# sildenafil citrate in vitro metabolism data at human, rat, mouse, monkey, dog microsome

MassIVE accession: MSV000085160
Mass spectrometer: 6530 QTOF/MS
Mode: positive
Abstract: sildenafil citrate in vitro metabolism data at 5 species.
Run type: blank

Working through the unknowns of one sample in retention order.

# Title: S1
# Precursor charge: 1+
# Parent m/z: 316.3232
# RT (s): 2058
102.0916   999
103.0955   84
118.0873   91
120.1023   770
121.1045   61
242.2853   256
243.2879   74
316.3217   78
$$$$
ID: Fragment formulas: 242.2853 C16H36N+, 120.1023 C5H14NO2+, 118.0873 C5H12NO2+, 102.0916 C5H12NO+. Tentatively 2,3-dihydroxypropyl-dimethyl-tetradecylazanium, CCCCCCCCCCCCCC[N+](C)(C)CC(O)CO or a related isomer (C19H42NO2, [M]+). Class: Organonitrogen compounds. Estimated probability 0.51.
Possible structures for C19H42NO2 [M]+ (probability): 2,3-dihydroxypropyl-dimethyl-tetradecylazanium, CCCCCCCCCCCCCC[N+](C)(C)CC(O)CO (0.39); other (0.61)

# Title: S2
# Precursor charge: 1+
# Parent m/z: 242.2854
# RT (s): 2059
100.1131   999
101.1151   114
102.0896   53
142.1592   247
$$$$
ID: Tentatively Tetrabutylammonium, CCCC[N+](CCCC)(CCCC)CCCC (C16H36N, [M]+). This spectrum alone may not be enough to confirm it. Estimated probability 0.54.
Possible structures for C16H36N [M]+ (probability): Tetrabutylammonium, CCCC[N+](CCCC)(CCCC)CCCC (0.54); other (0.46)

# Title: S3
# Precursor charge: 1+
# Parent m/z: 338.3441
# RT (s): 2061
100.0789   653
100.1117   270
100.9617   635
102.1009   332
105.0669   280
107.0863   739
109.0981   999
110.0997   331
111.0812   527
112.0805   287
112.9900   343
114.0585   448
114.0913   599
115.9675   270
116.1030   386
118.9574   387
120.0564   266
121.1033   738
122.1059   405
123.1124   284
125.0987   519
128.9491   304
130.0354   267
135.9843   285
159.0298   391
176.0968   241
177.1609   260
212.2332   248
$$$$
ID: Formula: undetermined. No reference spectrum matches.

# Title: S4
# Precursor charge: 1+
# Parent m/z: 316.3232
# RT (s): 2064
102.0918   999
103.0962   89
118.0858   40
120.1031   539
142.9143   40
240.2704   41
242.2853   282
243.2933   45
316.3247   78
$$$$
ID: Fragment formulas: 242.2853 C16H36N+, 120.1031 C5H14NO2+, 102.0918 C5H12NO+. Tentatively 2,3-dihydroxypropyl-dimethyl-tetradecylazanium, CCCCCCCCCCCCCC[N+](C)(C)CC(O)CO or a related isomer (C19H42NO2, [M]+). Class: Organonitrogen compounds. Estimated probability 0.51.
Possible structures for C19H42NO2 [M]+ (probability): 2,3-dihydroxypropyl-dimethyl-tetradecylazanium, CCCCCCCCCCCCCC[N+](C)(C)CC(O)CO (0.39); other (0.61)

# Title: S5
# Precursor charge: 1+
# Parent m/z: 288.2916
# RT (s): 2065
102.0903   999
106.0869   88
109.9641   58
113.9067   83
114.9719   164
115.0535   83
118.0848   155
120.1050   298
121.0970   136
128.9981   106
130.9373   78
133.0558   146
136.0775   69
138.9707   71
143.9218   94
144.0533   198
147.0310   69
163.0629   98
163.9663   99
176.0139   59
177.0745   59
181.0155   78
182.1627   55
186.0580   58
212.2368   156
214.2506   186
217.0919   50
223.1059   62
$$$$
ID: Ion formula probably C17H38NO2+. A better scan would help confirm this.

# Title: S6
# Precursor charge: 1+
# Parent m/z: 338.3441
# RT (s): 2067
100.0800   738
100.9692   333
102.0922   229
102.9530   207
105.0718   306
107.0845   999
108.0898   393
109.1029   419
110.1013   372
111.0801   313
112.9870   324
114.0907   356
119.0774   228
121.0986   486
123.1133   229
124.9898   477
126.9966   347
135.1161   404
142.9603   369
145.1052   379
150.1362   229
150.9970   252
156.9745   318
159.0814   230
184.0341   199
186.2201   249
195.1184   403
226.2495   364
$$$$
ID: Formula: undetermined. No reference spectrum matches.

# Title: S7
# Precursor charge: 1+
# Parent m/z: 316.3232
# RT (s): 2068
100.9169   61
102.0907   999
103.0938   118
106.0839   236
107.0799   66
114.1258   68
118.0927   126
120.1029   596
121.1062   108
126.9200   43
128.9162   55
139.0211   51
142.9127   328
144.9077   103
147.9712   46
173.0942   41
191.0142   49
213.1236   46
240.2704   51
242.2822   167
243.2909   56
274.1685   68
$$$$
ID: Ion formula probably C19H42NO2+. A better scan would help confirm this.

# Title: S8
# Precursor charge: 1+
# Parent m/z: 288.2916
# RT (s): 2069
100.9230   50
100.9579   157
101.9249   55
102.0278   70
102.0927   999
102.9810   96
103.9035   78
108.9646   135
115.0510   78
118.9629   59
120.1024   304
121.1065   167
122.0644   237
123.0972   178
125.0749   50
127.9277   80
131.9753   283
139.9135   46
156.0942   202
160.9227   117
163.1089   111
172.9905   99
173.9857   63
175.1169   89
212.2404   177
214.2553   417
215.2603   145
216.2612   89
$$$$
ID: Formula: undetermined. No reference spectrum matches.

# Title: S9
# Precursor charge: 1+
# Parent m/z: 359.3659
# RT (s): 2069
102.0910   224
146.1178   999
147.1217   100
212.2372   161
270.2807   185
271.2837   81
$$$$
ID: Ranked ion formulas (unconfirmed): C21H47N2O2+ 0.11. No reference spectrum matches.

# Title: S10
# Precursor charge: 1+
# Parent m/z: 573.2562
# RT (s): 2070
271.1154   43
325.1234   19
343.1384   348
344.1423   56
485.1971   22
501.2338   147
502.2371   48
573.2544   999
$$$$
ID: Ranked ion formulas (unconfirmed): C32H37N4O4S+ 0.09. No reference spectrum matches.

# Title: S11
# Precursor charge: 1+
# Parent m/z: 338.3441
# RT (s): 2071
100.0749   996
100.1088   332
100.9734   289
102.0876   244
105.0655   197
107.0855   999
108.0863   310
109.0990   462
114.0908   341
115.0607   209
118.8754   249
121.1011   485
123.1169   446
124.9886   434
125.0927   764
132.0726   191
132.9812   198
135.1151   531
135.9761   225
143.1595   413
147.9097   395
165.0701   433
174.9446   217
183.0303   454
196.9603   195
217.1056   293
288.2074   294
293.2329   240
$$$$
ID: Formula: undetermined. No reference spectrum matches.

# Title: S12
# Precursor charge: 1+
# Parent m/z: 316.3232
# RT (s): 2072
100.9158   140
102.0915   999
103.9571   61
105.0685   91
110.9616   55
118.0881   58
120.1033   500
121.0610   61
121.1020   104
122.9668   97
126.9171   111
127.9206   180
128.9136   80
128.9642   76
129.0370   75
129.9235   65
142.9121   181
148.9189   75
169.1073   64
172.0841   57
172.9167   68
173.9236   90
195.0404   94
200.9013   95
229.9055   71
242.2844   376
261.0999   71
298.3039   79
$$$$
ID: Ion formula probably C19H42NO2+. A better scan would help confirm this. Estimated probability 0.84.
Possible structures for C19H38O2 [M+NH4]+ (probability): FA 19:0, CCCCCCCCCCCCCCCCCCC(=O)O (0.17); Methyl stearate, CCCCCCCCCCCCCCCCCC(=O)OC (0.03); other (0.80)

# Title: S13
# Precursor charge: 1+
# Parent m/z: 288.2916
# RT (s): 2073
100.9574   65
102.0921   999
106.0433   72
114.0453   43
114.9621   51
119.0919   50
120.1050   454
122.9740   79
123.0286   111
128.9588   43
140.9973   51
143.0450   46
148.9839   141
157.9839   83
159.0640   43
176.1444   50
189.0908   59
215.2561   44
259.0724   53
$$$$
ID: Ion formula probably C17H38NO2+. Estimated probability 0.66.

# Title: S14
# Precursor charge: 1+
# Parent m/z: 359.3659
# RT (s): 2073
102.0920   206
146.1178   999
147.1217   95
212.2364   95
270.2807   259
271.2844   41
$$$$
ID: Ranked ion formulas (unconfirmed): C21H47N2O2+ 0.12. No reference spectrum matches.

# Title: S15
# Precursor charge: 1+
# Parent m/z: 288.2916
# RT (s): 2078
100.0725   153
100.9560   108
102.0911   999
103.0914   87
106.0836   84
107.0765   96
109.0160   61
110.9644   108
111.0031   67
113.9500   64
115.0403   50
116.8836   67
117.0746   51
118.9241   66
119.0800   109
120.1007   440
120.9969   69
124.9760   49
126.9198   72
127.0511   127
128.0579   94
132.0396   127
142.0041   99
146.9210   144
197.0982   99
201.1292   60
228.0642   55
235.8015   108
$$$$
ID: Ion formula probably C17H38NO2+.

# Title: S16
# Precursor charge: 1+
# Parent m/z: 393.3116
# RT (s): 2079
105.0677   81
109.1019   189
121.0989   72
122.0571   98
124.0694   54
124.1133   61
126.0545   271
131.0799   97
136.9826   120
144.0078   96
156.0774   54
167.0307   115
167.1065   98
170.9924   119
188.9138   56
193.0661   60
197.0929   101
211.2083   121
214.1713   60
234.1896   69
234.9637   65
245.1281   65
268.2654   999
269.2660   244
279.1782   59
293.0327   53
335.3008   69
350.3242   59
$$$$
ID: Formula: undetermined. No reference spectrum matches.

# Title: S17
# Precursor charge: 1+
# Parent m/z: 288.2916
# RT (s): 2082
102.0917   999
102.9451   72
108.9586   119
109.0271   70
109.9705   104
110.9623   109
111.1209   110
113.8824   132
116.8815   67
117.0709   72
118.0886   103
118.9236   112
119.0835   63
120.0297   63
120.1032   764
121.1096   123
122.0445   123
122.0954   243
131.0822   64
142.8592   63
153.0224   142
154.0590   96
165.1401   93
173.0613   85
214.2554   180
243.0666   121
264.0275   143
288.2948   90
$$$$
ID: Fragments: 120.1032 C5H14NO2+, 102.0917 C5H12NO+. Ion formula probably C17H38NO2+.

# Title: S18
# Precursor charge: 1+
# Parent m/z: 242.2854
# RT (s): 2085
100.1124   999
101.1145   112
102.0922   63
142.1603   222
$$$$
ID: Ranked ion formulas (unconfirmed): C16H36N+ 0.17. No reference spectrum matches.

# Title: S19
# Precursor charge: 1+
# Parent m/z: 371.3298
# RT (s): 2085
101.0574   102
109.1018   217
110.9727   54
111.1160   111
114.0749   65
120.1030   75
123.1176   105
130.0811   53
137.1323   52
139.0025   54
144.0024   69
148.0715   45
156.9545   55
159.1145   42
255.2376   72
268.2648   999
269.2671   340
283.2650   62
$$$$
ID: Formula: undetermined. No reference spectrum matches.
